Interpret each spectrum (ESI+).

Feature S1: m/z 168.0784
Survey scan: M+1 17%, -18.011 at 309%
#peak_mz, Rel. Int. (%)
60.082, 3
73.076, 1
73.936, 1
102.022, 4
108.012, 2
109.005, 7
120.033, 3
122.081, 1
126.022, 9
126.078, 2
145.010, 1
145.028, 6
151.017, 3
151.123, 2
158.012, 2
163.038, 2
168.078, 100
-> Losses from the precursor: C3H9N to 109.005. RT 12.3 min. Energy setting: 35.

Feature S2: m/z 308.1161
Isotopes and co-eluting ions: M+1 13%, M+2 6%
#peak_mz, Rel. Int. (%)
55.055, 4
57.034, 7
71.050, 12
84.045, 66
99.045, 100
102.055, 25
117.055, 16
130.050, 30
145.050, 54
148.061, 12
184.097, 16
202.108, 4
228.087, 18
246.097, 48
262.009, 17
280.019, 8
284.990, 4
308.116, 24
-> Formula candidates: C12H22NO6S+ (78% of fragment height). The first would be C12H21NO6S as [M+H]+. Under C12H22NO6S+: peaks explained: 246.097 C10H16NO6+, 228.087 C10H14NO5+, 184.097 C9H14NO3+, 148.061 C5H10NO4+, 145.050 C6H9O4+, 130.050 C5H8NO3+, 117.055 C5H9O3+, 102.055 C4H8NO2+, 99.045 C5H7O2+, 84.045 C4H6NO+, 71.050 C4H7O+, 57.034 C3H5O+. RT 12.3 min. Energy setting: 35.

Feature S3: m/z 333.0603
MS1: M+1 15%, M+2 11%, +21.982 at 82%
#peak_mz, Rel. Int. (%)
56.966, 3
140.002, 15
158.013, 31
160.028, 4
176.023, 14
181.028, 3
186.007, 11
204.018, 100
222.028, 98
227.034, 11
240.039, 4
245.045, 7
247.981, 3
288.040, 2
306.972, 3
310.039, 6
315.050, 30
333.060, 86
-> Likely metal adduct ion. RT 12.3 min. Energy setting: 35.

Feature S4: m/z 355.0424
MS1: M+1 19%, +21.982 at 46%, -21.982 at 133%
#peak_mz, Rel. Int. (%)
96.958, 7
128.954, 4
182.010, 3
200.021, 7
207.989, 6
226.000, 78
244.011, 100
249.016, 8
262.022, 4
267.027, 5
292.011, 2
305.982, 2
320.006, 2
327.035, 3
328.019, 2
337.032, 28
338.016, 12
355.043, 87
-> Losses from the precursor: NH3 to 338.016, H2O to 337.032, C5H7NO3 to 226.000. RT 12.3 min. Energy setting: 35.

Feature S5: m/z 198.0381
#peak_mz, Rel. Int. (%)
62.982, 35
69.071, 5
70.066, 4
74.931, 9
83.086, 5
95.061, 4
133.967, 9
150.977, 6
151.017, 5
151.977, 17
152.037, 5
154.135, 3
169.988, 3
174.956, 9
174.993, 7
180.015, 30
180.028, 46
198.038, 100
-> Losses from the precursor: H2O to 180.028. Fragments with one fitting formula: 70.066 C4H8N+. The spectrum may be mixed. RT 12.4 min. Energy setting: 35.

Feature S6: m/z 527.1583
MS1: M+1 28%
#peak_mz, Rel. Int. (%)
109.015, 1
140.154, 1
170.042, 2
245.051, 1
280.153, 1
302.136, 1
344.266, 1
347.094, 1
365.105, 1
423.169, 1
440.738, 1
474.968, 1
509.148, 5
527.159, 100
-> Ion C18H32NaO16+, likely [M+Na]+ of C18H32O16; structure open. RT 12.4 min. Energy setting: 35.

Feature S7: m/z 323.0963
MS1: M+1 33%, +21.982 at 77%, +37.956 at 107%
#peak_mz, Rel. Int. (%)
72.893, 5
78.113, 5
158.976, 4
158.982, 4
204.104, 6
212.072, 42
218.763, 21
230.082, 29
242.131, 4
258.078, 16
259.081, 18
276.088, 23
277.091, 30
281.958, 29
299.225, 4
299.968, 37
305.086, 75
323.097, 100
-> Losses from the precursor: H2O to 305.086, CH2O2 to 277.091, CH2O2 + H2O to 259.081. RT 12.4 min. Energy setting: 35.

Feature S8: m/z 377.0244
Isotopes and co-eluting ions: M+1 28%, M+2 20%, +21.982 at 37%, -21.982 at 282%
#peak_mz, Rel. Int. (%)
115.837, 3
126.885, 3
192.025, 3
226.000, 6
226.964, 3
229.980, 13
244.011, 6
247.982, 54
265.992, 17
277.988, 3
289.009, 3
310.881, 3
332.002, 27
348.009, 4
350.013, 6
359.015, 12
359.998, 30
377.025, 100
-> Losses from the precursor: H2O to 359.015, C5H7NO3 to 247.982. RT 12.4 min. Energy setting: 35.

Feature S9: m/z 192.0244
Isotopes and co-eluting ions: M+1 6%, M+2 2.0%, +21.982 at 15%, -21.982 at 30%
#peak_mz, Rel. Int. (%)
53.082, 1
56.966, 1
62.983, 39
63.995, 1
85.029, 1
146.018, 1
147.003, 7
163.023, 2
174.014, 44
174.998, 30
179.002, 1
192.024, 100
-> Losses from the precursor: NH3 to 174.998, H2O to 174.014, CH3NO to 147.003, C5H7NO3 to 62.983. RT 12.4 min. Energy setting: 35.

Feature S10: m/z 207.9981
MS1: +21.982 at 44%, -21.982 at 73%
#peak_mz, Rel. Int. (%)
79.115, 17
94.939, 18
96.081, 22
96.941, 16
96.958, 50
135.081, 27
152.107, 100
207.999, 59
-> No annotation. RT 12.4 min. Energy setting: 35.

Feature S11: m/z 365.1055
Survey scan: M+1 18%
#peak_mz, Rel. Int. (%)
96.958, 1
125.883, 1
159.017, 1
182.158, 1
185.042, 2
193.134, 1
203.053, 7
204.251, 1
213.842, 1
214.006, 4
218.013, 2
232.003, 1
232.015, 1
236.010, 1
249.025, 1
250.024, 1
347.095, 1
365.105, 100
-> Composition C12H22NaO11+; not identified further. RT 12.5 min. Energy setting: 35.

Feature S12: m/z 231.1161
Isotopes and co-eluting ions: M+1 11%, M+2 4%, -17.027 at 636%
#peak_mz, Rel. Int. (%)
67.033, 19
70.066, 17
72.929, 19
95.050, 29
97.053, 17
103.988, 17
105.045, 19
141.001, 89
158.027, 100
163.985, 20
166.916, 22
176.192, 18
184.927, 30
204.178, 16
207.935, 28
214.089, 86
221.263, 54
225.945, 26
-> Best ion formula, uncertain: C10H19N2O2S+. Some main peaks are unassigned, so the spectrum may be mixed. RT 12.8 min. Energy setting: 35.

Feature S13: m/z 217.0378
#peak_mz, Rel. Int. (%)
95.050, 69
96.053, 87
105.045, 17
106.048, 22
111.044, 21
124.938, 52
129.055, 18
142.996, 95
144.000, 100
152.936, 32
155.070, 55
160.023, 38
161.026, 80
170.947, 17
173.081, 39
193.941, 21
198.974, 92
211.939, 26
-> Fragments with one fitting formula: 129.055 C6H9O3+, 111.044 C6H7O2+, 105.045 C6H5N2+, 95.050 C6H7O+. The spectrum may be mixed. RT 12.9 min. Energy setting: 35.

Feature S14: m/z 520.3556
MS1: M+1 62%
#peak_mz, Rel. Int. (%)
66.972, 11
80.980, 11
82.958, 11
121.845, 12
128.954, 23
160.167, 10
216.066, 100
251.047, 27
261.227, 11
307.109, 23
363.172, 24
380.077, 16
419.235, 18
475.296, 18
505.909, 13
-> Formula candidates: C30H51NO4P+ (44% of fragment height). RT 13.1 min. Energy setting: 35.

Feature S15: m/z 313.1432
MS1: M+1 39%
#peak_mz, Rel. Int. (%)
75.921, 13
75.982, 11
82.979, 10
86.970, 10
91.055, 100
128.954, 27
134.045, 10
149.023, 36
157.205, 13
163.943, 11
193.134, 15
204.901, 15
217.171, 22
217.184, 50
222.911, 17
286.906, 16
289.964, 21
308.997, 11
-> Tentatively Benzyl butyl phthalate, CCCCOC(=O)c1ccccc1C(=O)OCc1ccccc1 or a related isomer (C19H20O4, [M+H]+). Some main peaks are unassigned, so the spectrum may be mixed. RT 13.1 min. Energy setting: 35.

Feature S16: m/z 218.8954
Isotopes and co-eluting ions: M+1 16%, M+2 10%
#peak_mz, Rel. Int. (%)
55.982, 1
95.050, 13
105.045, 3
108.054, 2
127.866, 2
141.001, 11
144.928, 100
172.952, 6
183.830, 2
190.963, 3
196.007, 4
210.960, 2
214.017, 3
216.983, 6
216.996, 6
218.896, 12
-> Likely inorganic or metal-containing ion. RT 13.1 min. Energy setting: 35.

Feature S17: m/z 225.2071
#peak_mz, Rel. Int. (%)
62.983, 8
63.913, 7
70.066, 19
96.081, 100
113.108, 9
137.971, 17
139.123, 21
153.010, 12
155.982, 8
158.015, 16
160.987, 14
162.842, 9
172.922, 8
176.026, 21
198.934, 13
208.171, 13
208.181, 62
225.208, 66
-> Best ion formula, uncertain: C12H25N4+. This spectrum alone may not be enough to confirm it. The spectrum may be mixed. RT 13.1 min. Energy setting: 35.
Possible structures for C12H24N4 [M+H]+ (probability): 0.10 CC1CC2NC(C)NC3NC(C)CC(N1)C23; 0.08 5,12-dimethyl-1,4,8,11-tetrazacyclotetradeca-4,11-diene, CC1=NCCNCCC(C)=NCCNCC1; 0.03 CC1CC2NC(C)CC3NC(C)CC(N1)N32; 0.79 not listed
Assigned peaks: 70.066 C4H8N+; 96.081 C6H10N+; 113.108 C6H13N2+; 139.123 C8H15N2+; 208.181 C12H22N3+; 225.208 precursor

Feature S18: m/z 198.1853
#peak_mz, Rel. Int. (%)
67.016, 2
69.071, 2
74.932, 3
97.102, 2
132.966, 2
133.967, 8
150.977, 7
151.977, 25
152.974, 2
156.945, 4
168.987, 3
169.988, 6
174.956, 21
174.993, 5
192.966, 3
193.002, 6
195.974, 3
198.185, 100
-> Likely inorganic or metal-containing ion. The spectrum may be mixed. RT 13.1 min. Energy setting: 35.

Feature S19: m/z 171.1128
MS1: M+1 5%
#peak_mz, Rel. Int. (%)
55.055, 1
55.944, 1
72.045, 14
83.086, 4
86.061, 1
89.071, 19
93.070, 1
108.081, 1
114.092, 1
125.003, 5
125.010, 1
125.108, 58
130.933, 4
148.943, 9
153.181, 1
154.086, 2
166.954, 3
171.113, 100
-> Ion C8H15N2O2+, likely [M+H]+ of C8H14N2O2; structure open. RT 13.2 min. Energy setting: 35.
Assigned peaks: 72.045 C3H6NO+; 83.086 C6H11+; 89.071 C3H9N2O+; 125.108 C7H13N2+; 171.113 precursor

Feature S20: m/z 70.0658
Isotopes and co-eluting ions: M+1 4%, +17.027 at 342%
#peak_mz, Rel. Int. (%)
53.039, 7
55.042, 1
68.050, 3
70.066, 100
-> Best ion formula, uncertain: C4H8N+. RT 13.3 min. Energy setting: 35.
Assigned peaks: 53.039 C4H5+; 70.066 precursor

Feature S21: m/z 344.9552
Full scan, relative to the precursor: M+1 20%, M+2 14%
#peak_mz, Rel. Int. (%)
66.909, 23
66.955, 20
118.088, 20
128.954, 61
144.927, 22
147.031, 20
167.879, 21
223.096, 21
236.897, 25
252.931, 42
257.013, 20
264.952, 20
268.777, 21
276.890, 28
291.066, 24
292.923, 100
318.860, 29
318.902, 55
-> Likely inorganic or metal-containing ion. RT 13.3 min. Energy setting: 35.

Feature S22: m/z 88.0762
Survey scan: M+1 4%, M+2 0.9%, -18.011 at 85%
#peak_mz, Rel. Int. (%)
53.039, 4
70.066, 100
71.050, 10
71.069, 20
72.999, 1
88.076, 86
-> Losses from the precursor: NH3 to 71.050, H2O to 70.066. RT 13.5 min. Energy setting: 35.

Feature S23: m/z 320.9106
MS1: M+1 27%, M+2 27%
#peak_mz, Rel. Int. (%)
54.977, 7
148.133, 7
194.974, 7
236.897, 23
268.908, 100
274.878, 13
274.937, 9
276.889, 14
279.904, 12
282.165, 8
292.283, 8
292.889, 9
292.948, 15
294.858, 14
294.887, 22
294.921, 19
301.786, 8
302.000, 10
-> Likely inorganic or metal-containing ion. RT 13.7 min. Energy setting: 35.

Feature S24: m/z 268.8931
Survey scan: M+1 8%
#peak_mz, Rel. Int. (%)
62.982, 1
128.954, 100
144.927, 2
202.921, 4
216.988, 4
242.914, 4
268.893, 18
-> Likely inorganic or metal-containing ion. RT 13.7 min. Energy setting: 35.

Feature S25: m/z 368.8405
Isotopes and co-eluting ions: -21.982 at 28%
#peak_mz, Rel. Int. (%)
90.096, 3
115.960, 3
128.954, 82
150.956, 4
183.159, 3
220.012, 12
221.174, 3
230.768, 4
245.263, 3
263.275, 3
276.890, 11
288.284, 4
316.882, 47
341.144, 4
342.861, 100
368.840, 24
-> Likely inorganic or metal-containing ion. RT 13.7 min. Energy setting: 35.

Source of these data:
Mass spectrometer: Q Exactive
Setting: Puget Sound seawater, 8 m depth, summer
Method: HILIC positive mode DDA
Treatment: 13C7,15N-labelled homarine
Material: marine particulate matter on filter
Latitude and longitude as deposited: 48.15 N, 123.01 W
Dose: 90 nM
Time: 24 hours
Study: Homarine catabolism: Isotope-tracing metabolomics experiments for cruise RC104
